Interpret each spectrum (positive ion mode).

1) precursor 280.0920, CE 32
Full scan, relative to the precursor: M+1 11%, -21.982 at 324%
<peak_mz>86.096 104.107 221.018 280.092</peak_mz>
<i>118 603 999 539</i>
<label>"C5H12N+" "C5H14NO+ choline" "C5H11NaO6P+ from *CCOP(=O)([O-])OCC(O)CO" "C8H20NNaO6P+ precursor"</label>
-> Likely Glycero-3-phosphocholine, C[N+](C)(C)CCOP(=O)([O-])OCC(O)CO (C8H20NO6P, [M+Na]+). Class: Glycerophospholipids. Estimated probability 0.80. Eluted at 0.6 min.
Chance of each structure for C8H20NO6P [M+Na]+: Glycero-3-phosphocholine, C[N+](C)(C)CCOP(=O)([O-])OCC(O)CO (0.80) | other (0.20)

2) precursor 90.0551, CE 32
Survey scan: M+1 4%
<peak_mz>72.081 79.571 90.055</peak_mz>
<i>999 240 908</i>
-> Composition C3H8NO2+; not identified further. A better scan would help confirm this. Eluted at 0.6 min.

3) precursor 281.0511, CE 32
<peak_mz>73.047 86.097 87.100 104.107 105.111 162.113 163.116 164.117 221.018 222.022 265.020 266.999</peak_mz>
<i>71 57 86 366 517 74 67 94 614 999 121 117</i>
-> Reads as metal adduct ion. Estimated probability 0.51. The spectrum may be mixed. Eluted at 0.6 min.

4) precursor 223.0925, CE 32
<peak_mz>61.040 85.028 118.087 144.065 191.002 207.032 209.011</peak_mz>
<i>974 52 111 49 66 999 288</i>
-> Composition C7H15N2O6+; not identified further. A better scan would help confirm this. The spectrum may be mixed. Eluted at 0.7 min.

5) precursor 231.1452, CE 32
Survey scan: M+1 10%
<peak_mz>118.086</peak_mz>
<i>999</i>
<label>"C5H12NO2+"</label>
-> Composition C9H19N4O3+; not identified further. A better scan would help confirm this. Estimated probability 0.90. Eluted at 0.7 min.

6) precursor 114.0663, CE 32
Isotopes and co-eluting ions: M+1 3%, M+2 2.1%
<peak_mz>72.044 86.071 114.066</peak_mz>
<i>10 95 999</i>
<label>"C3H6NO+ (CH2N2 lost)" "C3H8N3+ (CO lost)" "C4H8N3O+ precursor"</label>
-> [M+H]+ of C4H7N3O; best candidate, uncertain: Creatinine, CN1CC(=O)NC1=N. Estimated probability 0.59. Eluted at 0.7 min.
Chance of each structure for C4H7N3O [M+H]+: Creatinine, CN1CC(=O)NC1=N (0.59) | other (0.41)

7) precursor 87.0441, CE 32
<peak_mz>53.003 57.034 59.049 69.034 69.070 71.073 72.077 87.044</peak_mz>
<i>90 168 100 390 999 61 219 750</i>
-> Ion C4H7O2+, likely [M+H]+ of C4H6O2; structure open. The spectrum may be mixed. Eluted at 0.7 min.

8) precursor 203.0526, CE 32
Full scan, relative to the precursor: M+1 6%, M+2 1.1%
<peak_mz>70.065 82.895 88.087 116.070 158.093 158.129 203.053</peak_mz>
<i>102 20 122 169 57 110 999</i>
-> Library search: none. Formula: undetermined. Eluted at 0.7 min.

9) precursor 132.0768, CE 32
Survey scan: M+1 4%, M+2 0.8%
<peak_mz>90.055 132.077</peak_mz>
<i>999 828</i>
<label>"C3H8NO2+ (CH2N2 lost)" "C4H10N3O2+ precursor"</label>
-> Likely Creatine, CN(CC(=O)O)C(=N)N (C4H9N3O2, [M+H]+). Class: Carboxylic acids and derivatives. Estimated probability 0.86. Eluted at 0.7 min.
Chance of each structure for C4H9N3O2 [M+H]+: Creatine, CN(CC(=O)O)C(=N)N (0.86) | other (0.14)

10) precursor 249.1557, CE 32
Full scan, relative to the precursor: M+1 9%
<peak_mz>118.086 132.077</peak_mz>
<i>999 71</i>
<label>"C5H12NO2+" "C4H10N3O2+"</label>
-> Best ion formula, uncertain: C9H21N4O4+. Estimated probability 0.56. Eluted at 0.7 min.

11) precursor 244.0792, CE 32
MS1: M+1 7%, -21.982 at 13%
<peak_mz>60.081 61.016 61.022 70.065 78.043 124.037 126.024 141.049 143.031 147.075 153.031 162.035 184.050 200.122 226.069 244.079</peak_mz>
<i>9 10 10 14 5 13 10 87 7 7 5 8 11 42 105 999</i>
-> Ion C8H15NNaO6+, likely [M+Na]+ of C8H15NO6; structure open. Eluted at 0.7 min.

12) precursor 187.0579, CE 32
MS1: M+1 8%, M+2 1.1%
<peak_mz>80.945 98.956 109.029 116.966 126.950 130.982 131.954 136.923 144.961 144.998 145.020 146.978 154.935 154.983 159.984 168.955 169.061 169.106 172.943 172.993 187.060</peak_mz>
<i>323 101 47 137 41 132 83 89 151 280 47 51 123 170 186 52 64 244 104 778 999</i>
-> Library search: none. Formula: undetermined. Eluted at 0.8 min.

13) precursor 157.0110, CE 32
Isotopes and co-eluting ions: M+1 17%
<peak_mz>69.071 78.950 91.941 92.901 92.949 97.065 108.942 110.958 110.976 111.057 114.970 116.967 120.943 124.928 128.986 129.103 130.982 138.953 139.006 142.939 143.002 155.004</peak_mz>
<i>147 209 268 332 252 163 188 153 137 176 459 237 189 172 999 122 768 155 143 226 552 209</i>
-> Reads as inorganic or metal-containing ion. Estimated probability 0.80. Eluted at 0.9 min.

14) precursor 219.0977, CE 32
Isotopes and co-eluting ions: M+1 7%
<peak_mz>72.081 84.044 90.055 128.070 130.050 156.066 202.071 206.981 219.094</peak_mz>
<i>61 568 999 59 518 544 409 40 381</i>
<label>"C4H10N+" "C4H6NO+" "C3H8NO2+" "C6H10NO2+ (C2H5NO3 lost)" "C5H8NO3+ (C3H7NO2 lost)" "C7H10NO3+ (CH5NO2 lost)" "C8H12NO5+ (NH3 lost)" "" ""</label>
-> Likely gamma-glutamyl-beta-alanine, NC(CCC(=O)NCCC(=O)O)C(=O)O (C8H14N2O5, [M+H]+). Class: Carboxylic acids and derivatives. Estimated probability 0.76. Eluted at 1.0 min.
Chance of each structure for C8H14N2O5 [M+H]+: gamma-glutamyl-beta-alanine, NC(CCC(=O)NCCC(=O)O)C(=O)O (0.76) | CC(NC(=O)CCC(N)C(=O)O)C(=O)O (0.04) | other (0.20)

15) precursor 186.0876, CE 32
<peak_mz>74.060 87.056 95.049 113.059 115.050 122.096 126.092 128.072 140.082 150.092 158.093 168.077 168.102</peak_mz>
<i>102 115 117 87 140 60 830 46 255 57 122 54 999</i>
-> Composition C7H12N3O3+; not identified further. A better scan would help confirm this. The spectrum may be mixed. Eluted at 1.0 min.

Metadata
Source: Homo sapiens
Instrument: Thermo Q Exactive HF-X Orbitrap
Study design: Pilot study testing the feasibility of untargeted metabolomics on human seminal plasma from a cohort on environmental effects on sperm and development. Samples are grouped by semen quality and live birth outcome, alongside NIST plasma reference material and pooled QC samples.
Material: NIST SRM 1950 blood plasma
Run type: standard
Sample: chromatography: Reversed phase; Acquity UPLC HSS T3 C18 (100 x 2.1mm, 1.8um)
Data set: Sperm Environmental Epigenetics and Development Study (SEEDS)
